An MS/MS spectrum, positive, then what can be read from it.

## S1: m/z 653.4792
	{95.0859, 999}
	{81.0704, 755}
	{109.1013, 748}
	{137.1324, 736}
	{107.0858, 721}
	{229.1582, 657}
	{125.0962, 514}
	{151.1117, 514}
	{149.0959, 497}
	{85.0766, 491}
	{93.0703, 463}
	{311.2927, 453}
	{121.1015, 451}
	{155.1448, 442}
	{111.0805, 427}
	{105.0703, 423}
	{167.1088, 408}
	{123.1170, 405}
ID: Small ions: 137.1324 C10H17+, 123.1170 C9H15+, 109.1013 C8H13+, 107.0858 C8H11+, 105.0703 C8H9+, 95.0859 C7H11+, 93.0703 C7H9+, 85.0766 C4H9N2+, 81.0704 C6H9+. Observed at 6.0 min.

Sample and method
Listed for the study as a whole: Homo sapiens, environmental samples
Instrument: Orbitrap (Q-Exactive)
Preparation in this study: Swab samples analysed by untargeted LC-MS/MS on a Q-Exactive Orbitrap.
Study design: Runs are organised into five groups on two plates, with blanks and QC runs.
Material: swab
